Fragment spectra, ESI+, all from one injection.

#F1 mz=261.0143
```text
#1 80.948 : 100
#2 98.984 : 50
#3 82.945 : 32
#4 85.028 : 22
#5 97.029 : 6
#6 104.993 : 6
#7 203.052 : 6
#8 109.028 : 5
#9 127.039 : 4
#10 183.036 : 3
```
Mass differences fit C6H12O6 to 80.948. Fragments with one fitting formula: 109.028 C6H5O2+, 97.029 C5H5O2+, 85.028 C4H5O2+. No formula scored well. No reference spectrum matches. Retention time: 5.1 min.

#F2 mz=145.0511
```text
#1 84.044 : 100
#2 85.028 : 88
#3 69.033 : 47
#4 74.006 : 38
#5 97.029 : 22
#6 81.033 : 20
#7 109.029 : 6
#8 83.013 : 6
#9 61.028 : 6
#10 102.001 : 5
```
The ion is C6H9O4+. Retention time: 5.1 min.
Fragment ions: 61.028 C2H5O2+ loss of C4H4O2 | 69.033 C4H5O+ loss of C2H4O3 | 81.033 C5H5O+ loss of CH2O2 + H2O | 83.013 C4H3O2+ loss of C2H6O2 | 85.028 C4H5O2+ loss of C2H4O2 | 97.029 C5H5O2+ loss of CH4O2 | 109.029 C6H5O2+ loss of 2 H2O

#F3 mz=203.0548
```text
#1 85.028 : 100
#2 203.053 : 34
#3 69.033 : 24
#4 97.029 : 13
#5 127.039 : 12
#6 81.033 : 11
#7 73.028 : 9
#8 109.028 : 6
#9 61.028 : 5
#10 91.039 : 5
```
Ion formula probably C6H12NaO6+. Retention time: 5.1 min.
Fragment ions: 61.028 C2H5O2+ loss of C4H7NaO4 | 69.033 C4H5O+ loss of C2H7NaO5 | 73.028 C3H5O2+ loss of C3H7NaO4 | 81.033 C5H5O+ loss of CH7NaO5 | 85.028 C4H5O2+ loss of C2H7NaO4 | 91.039 C3H7O3+ loss of C3H5NaO3 | 97.029 C5H5O2+ loss of CH7NaO4 | 109.028 C6H5O2+ loss of H7NaO4 | 127.039 C6H7O3+ loss of H5NaO3 | 203.053 C6H12NaO6+ (precursor)

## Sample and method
Acquired on: maXis
Preparation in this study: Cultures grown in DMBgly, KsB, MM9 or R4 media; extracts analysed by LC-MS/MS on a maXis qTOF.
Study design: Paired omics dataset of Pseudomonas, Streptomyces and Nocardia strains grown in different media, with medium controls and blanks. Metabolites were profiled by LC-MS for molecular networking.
Run type: medium control
Medium: MM9
Data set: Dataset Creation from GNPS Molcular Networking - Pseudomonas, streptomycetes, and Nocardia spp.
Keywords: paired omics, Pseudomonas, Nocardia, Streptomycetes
